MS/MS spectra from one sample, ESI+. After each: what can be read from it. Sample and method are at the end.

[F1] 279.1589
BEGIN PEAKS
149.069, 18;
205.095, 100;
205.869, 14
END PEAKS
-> Ion formula probably C16H23O4+. This scan alone may not settle the call. Some main peaks are unassigned, so the spectrum may be mixed. Retention 3739 s.

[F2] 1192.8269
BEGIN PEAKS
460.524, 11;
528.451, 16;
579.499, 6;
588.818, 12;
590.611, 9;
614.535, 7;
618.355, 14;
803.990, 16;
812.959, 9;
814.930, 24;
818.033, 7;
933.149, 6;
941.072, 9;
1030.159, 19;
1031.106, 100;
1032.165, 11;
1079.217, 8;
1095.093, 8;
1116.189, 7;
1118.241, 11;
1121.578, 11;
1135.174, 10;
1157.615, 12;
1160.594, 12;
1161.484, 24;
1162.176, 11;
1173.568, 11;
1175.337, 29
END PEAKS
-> Ion formula probably C60H110N11O13+. Retention 3747 s.

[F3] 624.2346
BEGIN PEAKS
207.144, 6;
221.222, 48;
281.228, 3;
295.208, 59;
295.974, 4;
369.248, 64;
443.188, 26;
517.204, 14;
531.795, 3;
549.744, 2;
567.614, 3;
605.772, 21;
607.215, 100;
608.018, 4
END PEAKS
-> Likely siloxane background ion. This scan alone may not settle the call. Retention 3734 s.

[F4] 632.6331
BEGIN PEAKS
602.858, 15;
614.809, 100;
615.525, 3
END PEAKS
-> Ion formula C42H82NO2+; adduct and structure open. This scan alone may not settle the call. Some main peaks are unassigned, so the spectrum may be mixed. Retention 3731 s.

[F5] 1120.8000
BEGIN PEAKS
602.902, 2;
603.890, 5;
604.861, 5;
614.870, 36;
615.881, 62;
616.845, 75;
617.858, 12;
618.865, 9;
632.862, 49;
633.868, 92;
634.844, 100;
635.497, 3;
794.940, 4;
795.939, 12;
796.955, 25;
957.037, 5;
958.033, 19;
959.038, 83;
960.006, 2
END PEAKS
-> Ion formula probably C60H112NO17+. What was isolated is the M+2 isotope of that ion. Retention 3740 s.

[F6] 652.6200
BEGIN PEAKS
264.268, 20 C18H34N+;
265.252, 8 C18H33O+;
268.263, 3;
282.279, 32 C18H36NO+;
286.273, 3;
300.290, 34 C18H38NO2+;
318.300, 16 C18H40NO3+;
335.331, 3;
352.357, 2;
394.368, 2;
616.601, 13 C41H78NO2+ (2 H2O lost);
634.612, 100 C41H80NO3+ (H2O lost);
652.616, 8
END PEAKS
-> A weak lead: Cer 41:1;O3, C41H81NO4, [M+H]+. Retention 3727 s.

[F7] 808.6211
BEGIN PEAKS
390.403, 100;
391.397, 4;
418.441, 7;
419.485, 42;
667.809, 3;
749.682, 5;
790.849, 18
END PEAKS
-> Ion formula probably C47H87NO7P+. This scan alone may not settle the call. Some main peaks are unassigned, so the spectrum may be mixed. Retention 3746 s.

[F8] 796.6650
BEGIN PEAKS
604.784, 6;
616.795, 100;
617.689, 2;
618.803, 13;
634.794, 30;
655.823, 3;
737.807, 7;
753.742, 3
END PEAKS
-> Ion formula C47H90NO8+; adduct and structure open. This scan alone may not settle the call. Some main peaks are unassigned, so the spectrum may be mixed. Retention 3744 s.

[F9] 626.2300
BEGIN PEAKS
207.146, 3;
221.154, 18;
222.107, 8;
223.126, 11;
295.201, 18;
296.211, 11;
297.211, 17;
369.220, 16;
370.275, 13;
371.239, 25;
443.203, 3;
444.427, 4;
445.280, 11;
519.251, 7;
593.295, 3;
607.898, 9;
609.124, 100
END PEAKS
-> Likely siloxane background ion. This scan alone may not settle the call. Retention 3737 s.

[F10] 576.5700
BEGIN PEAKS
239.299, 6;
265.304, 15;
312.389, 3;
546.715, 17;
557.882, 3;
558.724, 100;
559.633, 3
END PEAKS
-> Likely inorganic or metal-containing ion. Retention 3726 s.

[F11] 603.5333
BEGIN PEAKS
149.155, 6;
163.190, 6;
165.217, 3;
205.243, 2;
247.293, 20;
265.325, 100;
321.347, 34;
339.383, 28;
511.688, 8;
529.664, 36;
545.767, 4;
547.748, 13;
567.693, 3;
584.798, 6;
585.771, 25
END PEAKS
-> Ion formula C39H71O4+; adduct and structure open. This scan alone may not settle the call. Retention 3723 s.

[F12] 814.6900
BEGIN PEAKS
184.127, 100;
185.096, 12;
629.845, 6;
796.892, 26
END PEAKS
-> Ion formula probably C51H92NO6+. Some main peaks are unassigned, so the spectrum may be mixed. Retention 3736 s.

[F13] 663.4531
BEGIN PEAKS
95.086, 2;
97.101, 1;
109.101, 1;
121.101, 1;
292.299, 2;
345.161, 1;
401.224, 5 C24H34O3P+;
439.203, 6 C26H32O4P+;
457.286, 5 C28H42O3P+;
495.265, 46 C30H40O4P+ (C12H24 lost);
551.328, 41 C34H48O4P+ (C8H16 lost);
607.391, 50 C38H56O4P+ (C4H8 lost);
616.642, 12;
663.453, 100 precursor
END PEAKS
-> [M+H]+ of C42H63O4P, probably Tris(2,4-di-tert-butylphenyl)phosphate, CC(C)(C)c1ccc(OP(=O)(Oc2ccc(C(C)(C)C)cc2C(C)(C)C)Oc2ccc(C(C)(C)C)cc2C(C)(C)C)c(C(C)(C)C)c1. Retention 3750 s.
Possible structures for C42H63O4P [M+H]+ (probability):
  0.77 Tris(2,4-di-tert-butylphenyl)phosphate, CC(C)(C)c1ccc(OP(=O)(Oc2ccc(C(C)(C)C)cc2C(C)(C)C)Oc2ccc(C(C)(C)C)cc2C(C)(C)C)c(C(C)(C)C)c1
  0.04 tris(3,5-ditert-butylphenyl) phosphate, CC(C)(C)c1cc(OP(=O)(Oc2cc(C(C)(C)C)cc(C(C)(C)C)c2)Oc2cc(C(C)(C)C)cc(C(C)(C)C)c2)cc(C(C)(C)C)c1
  0.19 not listed

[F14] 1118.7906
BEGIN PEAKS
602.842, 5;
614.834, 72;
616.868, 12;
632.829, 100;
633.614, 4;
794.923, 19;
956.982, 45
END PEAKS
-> Ion formula C60H112NO17+; adduct and structure open. This scan alone may not settle the call. Some main peaks are unassigned, so the spectrum may be mixed. Retention 3728 s.

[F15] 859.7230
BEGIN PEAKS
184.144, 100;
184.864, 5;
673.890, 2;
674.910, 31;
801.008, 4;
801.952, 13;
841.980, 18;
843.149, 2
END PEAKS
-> Likely the lipid SM 44:1;O3 (C49H99N2O7P, [M+H]+). This scan alone may not settle the call. Retention 3747 s.

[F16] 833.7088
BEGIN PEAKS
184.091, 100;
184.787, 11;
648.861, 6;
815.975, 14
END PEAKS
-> Ion formula C47H98N2O7P+; adduct and structure open. This scan alone may not settle the call. Some main peaks are unassigned, so the spectrum may be mixed. Retention 3754 s.

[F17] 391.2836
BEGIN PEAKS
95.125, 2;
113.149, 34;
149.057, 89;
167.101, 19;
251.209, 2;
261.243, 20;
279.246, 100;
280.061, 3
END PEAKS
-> Ion formula probably C24H39O4+. This scan alone may not settle the call. Some main peaks are unassigned, so the spectrum may be mixed. Retention 3750 s.

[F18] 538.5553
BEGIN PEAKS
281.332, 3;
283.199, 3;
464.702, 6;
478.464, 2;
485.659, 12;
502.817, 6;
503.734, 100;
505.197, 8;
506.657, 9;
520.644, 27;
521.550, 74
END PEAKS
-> Ion formula probably C35H72NO2+. This scan alone may not settle the call. Retention 3732 s.

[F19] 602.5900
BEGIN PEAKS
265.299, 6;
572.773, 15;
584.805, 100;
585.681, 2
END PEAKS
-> Ion formula probably C40H76NO2+. This scan alone may not settle the call. Some main peaks are unassigned, so the spectrum may be mixed. Retention 3733 s.

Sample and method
Species: Homo sapiens
MS platform: LTQ Orbitrap Velos
Material: primary human airway epithelial cells
Treatment: mock infection
Method: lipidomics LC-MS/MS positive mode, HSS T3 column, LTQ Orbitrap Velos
Time: 24 h
Project: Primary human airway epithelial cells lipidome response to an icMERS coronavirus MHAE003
